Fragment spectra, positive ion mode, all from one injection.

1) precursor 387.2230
84.043,205 [C4H6NO+]; 84.081,57 [C5H10N+]; 86.061,51 [C4H8NO+]; 86.095,260; 87.045,67; 102.054,248 [C4H8NO2+]; 110.071,84 [C5H8N3+]; 128.110,112
129.104,111; 130.048,124; 130.109,68; 141.103,67 [C7H13N2O+]; 148.059,137; 173.129,590 [C8H17N2O2+]; 174.133,62; 175.120,59 [C6H15N4O2+]
187.108,999 [C8H15N2O3+]; 188.112,122; 195.083,48; 197.126,98; 208.104,62; 209.097,51 [C15H13O+]; 215.138,383 [C10H19N2O3+]; 221.096,44
227.120,46; 243.148,48; 319.147,61; 382.144,46
Ion formula probably C17H31N4O6+. (p = 0.67). Retention time: 76 s.

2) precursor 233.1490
84.080,245; 85.083,72; 86.097,999 [C5H12N+]; 87.068,84; 87.106,52; 97.008,59; 102.052,176; 110.072,151
112.027,60; 118.083,54; 120.084,59; 129.102,205; 130.062,61; 132.105,172; 136.064,64; 142.124,72 [C8H16NO+ (loss of C2H5NO3)]
143.997,67; 150.064,57; 153.106,56; 155.042,63; 157.105,57; 168.916,54; 169.131,108; 184.093,68
216.123,61 [C10H18NO4+ (loss of NH3)]; 225.173,52; 227.111,111; 227.140,72
Ion C10H21N2O4+, likely [M+H]+ of C10H20N2O4; structure open. (p = 0.76). Retention time: 69 s.

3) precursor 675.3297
86.096,34 [C5H12N+]; 112.086,41 [C5H10N3+]; 129.102,45; 140.081,50; 152.056,27; 215.137,27; 241.132,38; 244.132,36
259.096,43 [C15H15O4+]; 265.990,24; 269.123,84; 286.145,49; 310.136,33 [C9H20N5O7+]; 337.102,27; 365.180,40; 382.205,26
483.255,26; 500.285,27; 511.252,68; 528.272,57; 529.258,31; 530.268,43; 546.286,140; 589.260,49
657.322,31 [C27H45N8O11+ (loss of H2O)]; 658.302,113 [C27H44N7O12+ (loss of NH3)]; 659.297,42 [C26H43N8O12+ (loss of CH4)]; 675.330,999 [C27H47N8O12+ (precursor)]
Ion C27H47N8O12+, likely [M+H]+ of C27H46N8O12; structure open. This scan alone may not settle the call. (p = 0.80). Retention time: 76 s.
Candidates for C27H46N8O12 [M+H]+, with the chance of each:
- 12% CC(C)CC(NC(=O)C(CCC(=O)O)NC(=O)C(N)CCCN=C(N)N)C(=O)NC(CCC(=O)O)C(=O)NC(CCC(=O)O)C(=O)O
- 3% CCC(C)C(NC(=O)C(CCC(=O)O)NC(=O)C(N)CCCNC(=N)N)C(=O)NC(CCC(=O)O)C(=O)NC(CCC(=O)O)C(=O)O (in silico)
- 85% not listed

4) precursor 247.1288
80.013,99 [C4H2NO+]; 84.044,329 [C4H6NO+]; 84.078,230; 85.038,67; 86.096,999 [C5H12N+]; 87.055,139 [C3H7N2O+]; 88.038,450; 96.083,63
110.024,600 [C5H4NO2+]; 110.073,308; 113.106,107; 120.081,175 [C8H10N+]; 125.071,335 [C6H9N2O+]; 129.101,70; 132.103,200; 141.102,638 [C7H13N2O+]
150.058,154; 153.105,96; 155.120,130; 156.099,157; 166.086,529 [C9H12NO2+ (loss of CH7NO3)]; 169.069,88; 181.095,272; 183.118,67
200.058,66; 201.124,270 [C9H17N2O3+ (loss of CH2O2)]; 212.091,222 [C10H14NO4+ (loss of H2O + NH3)]; 237.138,72
[M+H]+ of C10H18N2O5; a weak lead is aspartylleucine, CC(C)CC(NC(=O)C(N)CC(=O)O)C(=O)O or something close to it. Likely class: Carboxylic acids and derivatives. (p = 0.57). Retention time: 74 s.
Candidates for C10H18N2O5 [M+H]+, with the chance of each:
- 57% aspartylleucine, CC(C)CC(NC(=O)C(N)CC(=O)O)C(=O)O
- 4% Asp-Ile, CCC(C)C(NC(=O)C(N)CC(=O)O)C(=O)O
- 39% not listed

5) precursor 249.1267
84.042,209; 84.080,530 [C5H10N+]; 85.040,245 [C3H5N2O+]; 86.096,999 [C5H12N+]; 87.101,293; 88.039,545 [C3H6NO2+]; 98.024,213 [C4H4NO2+]; 104.052,723
110.023,263 [C5H4NO2+]; 110.070,702; 113.109,250; 114.059,185; 120.081,217 [C8H10N+]; 129.100,317; 130.049,192 [C5H8NO3+]; 132.101,527 [C6H14NO2+]
133.031,443 [C5H9O2S+]; 136.070,181; 136.932,196; 141.102,622 [C7H13N2O+]; 142.105,183; 150.059,495 [C5H12NO2S+ (loss of C5H9NO)]; 156.103,536 [C8H14NO2+ (loss of C2H7NOS)]; 166.085,443
178.060,211; 183.111,205; 197.100,215; 201.121,239
Ion formula probably C10H21N2O3S+. Likely class: Carboxylic acids and derivatives. (p = 0.58). Retention time: 72 s.

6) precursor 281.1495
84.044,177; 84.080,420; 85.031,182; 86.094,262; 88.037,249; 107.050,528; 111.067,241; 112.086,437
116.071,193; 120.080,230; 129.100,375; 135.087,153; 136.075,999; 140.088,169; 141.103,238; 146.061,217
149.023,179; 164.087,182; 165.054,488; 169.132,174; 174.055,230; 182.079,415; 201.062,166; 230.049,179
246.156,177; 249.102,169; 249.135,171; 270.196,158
Ion formula probably C14H21N2O4+. This scan alone may not settle the call. Retention time: 79 s.

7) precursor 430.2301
84.081,238 [C5H10N+]; 86.097,434 [C5H12N+]; 110.069,262; 127.085,162; 129.102,317; 130.050,499 [C5H8NO3+]; 143.081,901 [C6H11N2O2+]; 143.116,221
147.076,621 [C5H11N2O3+]; 148.061,166 [C5H10NO4+]; 152.082,405 [C7H10N3O+]; 155.079,100 [C5H9N5O+•]; 157.095,140; 159.077,109 [C6H11N2O3+]; 161.068,109; 171.078,999
187.107,293; 197.101,147; 228.128,146; 236.098,162 [C6H14N5O5+]; 240.131,92 [C6H18N5O5+]; 260.157,125; 284.156,137 [C8H22N5O6+]; 292.114,92 [C10H18N3O7+]
311.177,201; 311.203,128; 347.168,120 [C14H25N3O7+•]; 413.201,124 [C18H29N4O7+ (loss of NH3)]
Ion formula probably C18H32N5O7+. (p = 0.53). Retention time: 79 s.

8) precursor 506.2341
84.046,266; 84.080,215; 86.097,149 [C5H12N+]; 116.069,403; 150.089,227; 165.107,135; 180.065,151 [C9H10NO3+]; 180.101,180 [C10H14NO2+]
196.133,168 [C11H18NO2+]; 210.090,177 [C11H14O4+•]; 216.122,855 [C10H18NO4+]; 225.127,207 [C16H17O+]; 241.086,141 [C15H13O3+]; 245.075,212; 245.127,157; 246.094,255 [C5H16N3O8+]
248.122,131; 256.140,126 [C9H22NO7+]; 279.134,999 [C14H19N2O4+]; 280.140,238 [C11H22NO7+]; 281.150,314 [C14H21N2O4+]; 291.131,201; 307.130,317; 309.148,332 [C20H21O3+]
310.149,141; 337.141,172; 355.155,223; 452.201,151 [C21H30N3O8+ (loss of 3 H2O)]
Ion formula probably C21H36N3O11+. (p = 0.88). Retention time: 79 s.
Candidates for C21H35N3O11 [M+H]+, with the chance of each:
- 13% CC(C)C(NCC(=O)C(O)C(O)C(O)CO)C(=O)NC(CCC(=O)O)C(=O)N1CCCC1C(=O)O (in silico)
- 87% not listed

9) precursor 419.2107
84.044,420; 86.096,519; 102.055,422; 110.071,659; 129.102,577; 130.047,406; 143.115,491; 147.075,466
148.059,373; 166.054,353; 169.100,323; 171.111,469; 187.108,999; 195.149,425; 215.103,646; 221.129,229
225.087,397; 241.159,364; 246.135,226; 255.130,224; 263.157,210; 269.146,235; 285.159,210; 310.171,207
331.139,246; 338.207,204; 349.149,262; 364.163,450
Low-mass fragments fit 110.071 C5H8N3+, 102.055 C4H8NO2+, 86.096 C5H12N+, 84.044 C4H6NO+. Formula: undetermined. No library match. Retention time: 79 s.

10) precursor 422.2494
84.080,767 [C5H10N+]; 86.096,162 [C5H12N+]; 97.027,262 [C3H3N3O+•]; 110.069,268; 126.090,385; 129.102,230; 130.084,174; 136.075,370 [C8H10NO+]
148.060,176 [C5H10NO4+]; 162.093,221; 169.104,207; 174.079,194 [C10H10N2O+•]; 179.116,145; 189.122,189; 195.150,424 [C11H19N2O+]; 207.113,237 [C11H15N2O2+]
210.112,377 [C11H16NO3+]; 221.126,279; 230.141,144 [C14H18N2O+•]; 241.154,999 [C12H21N2O3+]; 242.156,230; 246.129,241; 251.141,243; 260.197,377 [C12H26N3O3+]
338.205,253; 369.199,332; 384.216,176; 386.230,151 [C18H32N3O6+ (loss of 2 H2O)]
Ion C18H36N3O8+, likely [M+H]+ of C18H35N3O8; structure open. This scan alone may not settle the call. (p = 0.74). Retention time: 76 s.

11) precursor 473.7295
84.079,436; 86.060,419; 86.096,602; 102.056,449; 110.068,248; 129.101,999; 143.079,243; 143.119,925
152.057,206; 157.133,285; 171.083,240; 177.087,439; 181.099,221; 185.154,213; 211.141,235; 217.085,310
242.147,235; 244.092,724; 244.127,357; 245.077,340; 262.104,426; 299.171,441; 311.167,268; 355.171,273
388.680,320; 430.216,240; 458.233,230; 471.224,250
Low-mass fragments fit 143.119 C7H15N2O+, 86.096 C5H12N+, 86.060 C4H8NO+. Formula: undetermined. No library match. Retention time: 78 s.

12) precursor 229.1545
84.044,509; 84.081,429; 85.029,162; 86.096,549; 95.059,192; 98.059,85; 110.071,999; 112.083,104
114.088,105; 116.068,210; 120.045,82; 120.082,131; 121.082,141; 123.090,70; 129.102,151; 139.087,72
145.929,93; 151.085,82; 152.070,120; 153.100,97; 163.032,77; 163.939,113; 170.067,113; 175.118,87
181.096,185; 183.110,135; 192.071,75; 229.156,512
Ion formula probably C11H21N2O3+. Retention time: 78 s.

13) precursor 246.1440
84.081,348 [C5H10N+]; 85.039,145 [C3H5N2O+]; 86.096,395 [C5H12N+]; 87.056,141 [C3H7N2O+]; 95.061,93 [C5H7N2+]; 96.080,44 [C6H10N+]; 98.024,128 [C4H4NO2+]; 104.051,57
110.023,557 [C5H4NO2+]; 110.071,56 [C5H8N3+]; 111.028,77; 112.039,55 [C5H6NO2+]; 113.107,521 [C6H13N2+]; 116.077,47; 120.079,42; 124.040,127 [C6H6NO2+]
129.101,112; 130.085,47; 141.102,999 [C7H13N2O+]; 142.102,44; 155.118,91 [C8H15N2O+ (loss of C2H5NO3)]; 166.062,44 [C7H8N3O2+ (loss of C3H12O2)]; 166.086,487 [C9H12NO2+ (loss of CH8N2O2)]; 168.086,53
181.094,67; 183.112,73 [C9H15N2O2+ (loss of CH5NO2)]; 187.107,144 [C8H15N2O3+ (loss of C2H5NO)]; 212.091,77
[M+H]+ of C10H19N3O4; a weak lead is Asn-Leu, CC(C)CC(NC(=O)C(N)CC(N)=O)C(=O)O or something close to it. Likely class: Carboxylic acids and derivatives. (p = 0.62). Retention time: 70 s.
Candidates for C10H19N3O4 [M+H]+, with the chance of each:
- 62% Asn-Leu, CC(C)CC(NC(=O)C(N)CC(N)=O)C(=O)O
- 4% Asparaginyl-Isoleucine, CCC(C)C(NC(=O)C(N)CC(N)=O)C(=O)O
- 34% not listed

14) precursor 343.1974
84.043,106; 84.079,42; 86.096,396 [C5H12N+]; 102.054,204 [C4H8NO2+]; 110.072,89 [C5H8N3+]; 115.088,71; 116.070,913 [C5H10NO2+]; 117.074,53
127.085,145; 129.100,123; 155.081,256 [C7H11N2O2+]; 171.074,50; 175.119,69 [C6H15N4O2+]; 181.097,84 [C9H13N2O2+]; 185.167,180; 187.108,999 [C8H15N2O3+]
188.116,54; 198.124,56 [C9H16N3O2+]; 201.122,735 [C9H17N2O3+]; 209.096,75; 227.103,474 [C10H15N2O4+]; 229.120,281 [C13H15N3O+•]; 244.129,591 [C10H18N3O4+ (loss of C5H9NO)]; 244.168,45
247.131,58; 293.154,55; 329.151,48; 343.197,92 [C15H27N4O5+ (precursor)]
Ion C15H27N4O5+, likely [M+H]+ of C15H26N4O5; structure open. (p = 0.75). Retention time: 78 s.

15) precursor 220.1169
81.044,48; 84.080,145; 85.065,76 [C5H9O+]; 86.095,99 [C5H12N+]; 90.053,92; 91.055,99 [C7H7+]; 95.059,164; 103.055,317 [C8H7+]
107.047,54; 107.974,47; 110.072,186; 112.087,64; 119.085,48; 120.079,999; 121.085,59 [C5H13O3+ (loss of C4H5NO2)]; 124.073,82
130.066,133 [C9H8N+ (loss of H10O5)]; 131.066,76; 132.045,165 [C8H6NO+ (loss of CH12O4)]; 136.086,55; 138.054,87 [C7H8NO2+ (loss of C2H10O3)]; 142.084,68; 157.074,106; 158.060,164
168.080,48; 175.085,69; 179.080,50; 199.105,51
Ion formula probably C9H18NO5+. This scan alone may not settle the call. (p = 0.88). Retention time: 80 s.

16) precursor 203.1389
84.081,117 [C5H10N+]; 86.096,999 [C5H12N+]; 132.102,148 [C6H14NO2+ (loss of C3H5NO)]
[M+H]+ of C9H18N2O3; a weak lead is Ala-Leu, CC(C)CC(NC(=O)C(C)N)C(=O)O or something close to it. Likely class: Carboxylic acids and derivatives. (p = 0.51). Retention time: 74 s.
Candidates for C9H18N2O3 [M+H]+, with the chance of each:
- 51% Ala-Leu, CC(C)CC(NC(=O)C(C)N)C(=O)O
- 10% Ala-Ile, CCC(C)C(NC(=O)C(C)N)C(=O)O
- 39% not listed

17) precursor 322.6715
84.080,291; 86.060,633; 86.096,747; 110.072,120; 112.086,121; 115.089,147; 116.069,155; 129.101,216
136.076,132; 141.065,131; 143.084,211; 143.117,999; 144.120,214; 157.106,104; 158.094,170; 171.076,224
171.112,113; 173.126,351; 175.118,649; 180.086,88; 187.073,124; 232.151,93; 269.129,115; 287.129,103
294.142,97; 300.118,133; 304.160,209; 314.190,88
Low-mass fragments fit 112.086 C5H10N3+, 86.096 C5H12N+, 86.060 C4H8NO+, 84.080 C5H10N+. Formula: undetermined. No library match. Retention time: 80 s.

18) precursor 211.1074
80.050,41 [C5H6N+]; 84.080,96 [C5H10N+]; 84.957,62; 86.060,185 [C4H8NO+]; 86.097,32 [C5H12N+]; 87.064,29; 92.013,32; 95.061,88 [C5H7N2+]
96.041,29; 97.964,37; 98.058,208; 103.051,54 [C3H7N2O2+]; 110.072,118; 112.085,34; 114.054,473 [C5H8NO2+ (loss of C5H7NO)]; 115.058,44
120.080,227 [C8H10N+ (loss of C2H5NO3)]; 124.038,81; 130.053,38; 136.061,30; 138.130,41; 139.086,29 [C7H11N2O+ (loss of C3H4O2)]; 143.084,31; 151.086,29 [C8H11N2O+ (loss of C2H4O2)]
168.032,29; 168.080,29; 192.102,36; 211.108,999 [C10H15N2O3+ (precursor)]
[M+H]+ of C10H14N2O3; a weak lead is Cyclic-Pro-hyp, O=C1C2CC(O)CN2C(=O)C2CCCN12 or something close to it. Likely class: Carboxylic acids and derivatives. (p = 0.59). Retention time: 70 s.
Candidates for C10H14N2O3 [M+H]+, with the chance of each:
- 59% Cyclic-Pro-hyp, O=C1C2CC(O)CN2C(=O)C2CCCN12
- 41% not listed

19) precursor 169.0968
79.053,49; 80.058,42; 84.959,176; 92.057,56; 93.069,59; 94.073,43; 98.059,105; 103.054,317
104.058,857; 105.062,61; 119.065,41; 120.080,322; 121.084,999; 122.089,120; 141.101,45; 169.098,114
Ion formula probably C8H13N2O2+. Retention time: 71 s.

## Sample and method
Acquired on: maXis
Preparation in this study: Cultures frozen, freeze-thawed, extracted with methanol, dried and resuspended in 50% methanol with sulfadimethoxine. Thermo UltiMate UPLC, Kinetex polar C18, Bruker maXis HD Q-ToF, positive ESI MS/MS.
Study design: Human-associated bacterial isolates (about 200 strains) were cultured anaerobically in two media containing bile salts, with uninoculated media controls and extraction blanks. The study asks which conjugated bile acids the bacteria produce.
Extract: methanol
Method: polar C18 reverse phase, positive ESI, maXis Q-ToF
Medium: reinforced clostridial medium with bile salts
Time: 72 h anaerobic incubation
Run type: medium control
Strain: Bacteroides sp. 4_1_36
Dataset: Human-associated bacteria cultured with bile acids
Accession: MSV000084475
